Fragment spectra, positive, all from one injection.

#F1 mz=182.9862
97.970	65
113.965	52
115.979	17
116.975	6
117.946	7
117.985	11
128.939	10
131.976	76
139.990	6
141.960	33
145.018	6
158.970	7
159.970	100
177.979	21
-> Reads as inorganic or metal-containing ion. Confidence 0.80. Retention 10.3 min.

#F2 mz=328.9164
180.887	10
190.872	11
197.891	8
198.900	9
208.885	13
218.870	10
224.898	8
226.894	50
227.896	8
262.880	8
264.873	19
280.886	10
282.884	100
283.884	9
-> Reads as inorganic or metal-containing ion. Confidence 0.80. Retention 10.3 min.

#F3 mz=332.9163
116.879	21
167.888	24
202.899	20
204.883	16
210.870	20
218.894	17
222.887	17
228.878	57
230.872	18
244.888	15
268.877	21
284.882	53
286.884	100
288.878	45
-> Reads as inorganic or metal-containing ion. Confidence 0.80. Retention 10.2 min.

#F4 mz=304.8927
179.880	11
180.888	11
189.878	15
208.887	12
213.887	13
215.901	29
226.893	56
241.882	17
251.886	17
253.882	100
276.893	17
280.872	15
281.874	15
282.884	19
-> Reads as inorganic or metal-containing ion. Confidence 0.80. Retention 10.5 min.

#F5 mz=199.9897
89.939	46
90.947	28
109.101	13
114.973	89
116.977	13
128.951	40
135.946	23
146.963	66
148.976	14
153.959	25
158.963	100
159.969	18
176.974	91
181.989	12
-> Reads as inorganic or metal-containing ion. Confidence 0.80. Retention 10.4 min.

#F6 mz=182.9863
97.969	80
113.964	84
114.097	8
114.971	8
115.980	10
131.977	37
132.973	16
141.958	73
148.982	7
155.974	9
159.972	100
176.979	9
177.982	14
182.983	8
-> Reads as inorganic or metal-containing ion. Confidence 0.80. Retention 10.3 min.

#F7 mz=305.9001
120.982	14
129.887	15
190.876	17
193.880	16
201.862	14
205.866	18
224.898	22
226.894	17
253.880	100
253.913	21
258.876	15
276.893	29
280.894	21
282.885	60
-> Reads as inorganic or metal-containing ion. A better scan would help confirm this. Confidence 0.68. Retention 10.3 min.

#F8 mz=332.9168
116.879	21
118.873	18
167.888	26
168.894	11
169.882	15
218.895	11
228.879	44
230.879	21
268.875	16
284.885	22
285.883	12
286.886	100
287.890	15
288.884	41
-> Reads as inorganic or metal-containing ion. Confidence 0.80. Retention 10.2 min.

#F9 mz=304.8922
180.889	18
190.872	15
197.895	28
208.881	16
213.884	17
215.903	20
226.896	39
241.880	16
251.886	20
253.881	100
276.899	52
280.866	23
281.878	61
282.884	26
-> Reads as inorganic or metal-containing ion. Confidence 0.80. Retention 10.4 min.

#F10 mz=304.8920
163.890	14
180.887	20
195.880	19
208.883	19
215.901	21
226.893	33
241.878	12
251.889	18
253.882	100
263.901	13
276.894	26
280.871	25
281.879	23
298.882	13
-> Reads as inorganic or metal-containing ion. Confidence 0.80. Retention 10.5 min.

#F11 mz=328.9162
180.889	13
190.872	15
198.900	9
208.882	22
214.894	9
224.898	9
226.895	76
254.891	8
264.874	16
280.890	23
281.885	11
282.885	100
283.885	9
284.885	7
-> Reads as inorganic or metal-containing ion. Confidence 0.80. Retention 10.4 min.

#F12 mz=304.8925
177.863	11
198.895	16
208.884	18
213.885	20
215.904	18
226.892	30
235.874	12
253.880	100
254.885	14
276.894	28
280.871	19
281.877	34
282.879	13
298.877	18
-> Reads as inorganic or metal-containing ion. Confidence 0.80. Retention 10.4 min.

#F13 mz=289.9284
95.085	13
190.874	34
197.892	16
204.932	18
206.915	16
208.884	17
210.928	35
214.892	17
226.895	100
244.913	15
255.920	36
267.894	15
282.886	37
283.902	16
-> Unassigned. Retention 10.3 min.

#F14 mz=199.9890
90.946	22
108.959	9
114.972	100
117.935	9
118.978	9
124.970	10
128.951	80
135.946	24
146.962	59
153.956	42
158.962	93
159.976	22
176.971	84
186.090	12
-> Reads as inorganic or metal-containing ion. Confidence 0.80. Retention 10.4 min.

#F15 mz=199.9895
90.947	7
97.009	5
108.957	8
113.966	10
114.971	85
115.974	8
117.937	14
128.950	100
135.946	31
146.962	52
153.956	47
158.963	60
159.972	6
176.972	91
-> Reads as inorganic or metal-containing ion. Confidence 0.80. Retention 10.5 min.

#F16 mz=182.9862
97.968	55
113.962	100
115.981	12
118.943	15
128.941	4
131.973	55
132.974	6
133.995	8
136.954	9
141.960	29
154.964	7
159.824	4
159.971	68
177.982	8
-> Reads as inorganic or metal-containing ion. Confidence 0.80. Retention 10.3 min.

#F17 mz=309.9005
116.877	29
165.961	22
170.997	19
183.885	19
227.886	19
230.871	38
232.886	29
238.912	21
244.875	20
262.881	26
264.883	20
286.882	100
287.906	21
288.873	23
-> Unassigned. Retention 10.2 min.

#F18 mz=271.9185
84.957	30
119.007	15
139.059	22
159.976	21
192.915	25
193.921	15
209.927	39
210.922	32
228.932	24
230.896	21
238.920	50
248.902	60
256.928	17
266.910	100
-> No annotation. Retention 10.3 min.

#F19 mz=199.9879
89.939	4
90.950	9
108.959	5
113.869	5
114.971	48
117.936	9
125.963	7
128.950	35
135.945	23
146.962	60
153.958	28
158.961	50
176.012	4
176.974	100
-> Reads as inorganic or metal-containing ion. Confidence 0.80. Retention 10.5 min.

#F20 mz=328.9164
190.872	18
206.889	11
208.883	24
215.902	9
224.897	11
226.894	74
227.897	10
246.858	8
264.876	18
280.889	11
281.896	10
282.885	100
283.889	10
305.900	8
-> Reads as inorganic or metal-containing ion. Confidence 0.80. Retention 10.4 min.

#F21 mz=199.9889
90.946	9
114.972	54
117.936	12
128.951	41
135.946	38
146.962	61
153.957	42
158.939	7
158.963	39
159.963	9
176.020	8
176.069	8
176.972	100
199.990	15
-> Reads as inorganic or metal-containing ion. Confidence 0.80. Retention 10.4 min.

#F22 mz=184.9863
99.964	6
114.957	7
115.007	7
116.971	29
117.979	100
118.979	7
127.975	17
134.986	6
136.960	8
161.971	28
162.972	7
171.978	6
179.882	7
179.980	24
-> Reads as inorganic or metal-containing ion. Confidence 0.80. Retention 10.3 min.

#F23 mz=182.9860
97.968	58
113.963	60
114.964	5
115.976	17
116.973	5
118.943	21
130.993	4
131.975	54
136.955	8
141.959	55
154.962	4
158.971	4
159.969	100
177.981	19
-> Reads as inorganic or metal-containing ion. Confidence 0.80. Retention 10.3 min.

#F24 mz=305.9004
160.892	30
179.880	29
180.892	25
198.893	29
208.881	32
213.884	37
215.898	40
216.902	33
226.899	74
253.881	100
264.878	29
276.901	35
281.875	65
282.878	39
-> Reads as inorganic or metal-containing ion. A better scan would help confirm this. Confidence 0.61. Retention 10.4 min.

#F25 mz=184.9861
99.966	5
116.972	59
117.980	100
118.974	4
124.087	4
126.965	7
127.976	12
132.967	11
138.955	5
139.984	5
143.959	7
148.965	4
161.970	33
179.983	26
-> Reads as inorganic or metal-containing ion. Confidence 0.80. Retention 10.2 min.

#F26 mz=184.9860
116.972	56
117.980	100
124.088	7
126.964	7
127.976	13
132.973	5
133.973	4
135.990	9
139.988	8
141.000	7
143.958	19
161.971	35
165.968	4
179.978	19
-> Reads as inorganic or metal-containing ion. Confidence 0.80. Retention 10.3 min.

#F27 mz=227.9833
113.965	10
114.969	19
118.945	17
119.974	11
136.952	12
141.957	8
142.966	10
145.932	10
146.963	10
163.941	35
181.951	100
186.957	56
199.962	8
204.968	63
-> Reads as inorganic or metal-containing ion. Confidence 0.80. Retention 10.4 min.

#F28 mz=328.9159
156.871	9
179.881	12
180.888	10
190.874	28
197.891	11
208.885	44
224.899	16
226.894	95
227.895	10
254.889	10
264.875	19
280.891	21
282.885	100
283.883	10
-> Reads as inorganic or metal-containing ion. Confidence 0.80. Retention 10.4 min.

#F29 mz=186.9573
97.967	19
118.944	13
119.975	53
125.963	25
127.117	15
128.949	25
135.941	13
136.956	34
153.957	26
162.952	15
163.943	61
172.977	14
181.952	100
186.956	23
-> Reads as inorganic or metal-containing ion. Confidence 0.80. Retention 10.5 min.

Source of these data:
Organism or sample type: Homo sapiens
MS platform: maXis
Material: feces (swab extract)
Method: RP C18 LC-MS/MS positive, maXis qTOF
Extract: 90% ethanol
Project: AMG 500 antibiotics 09222016
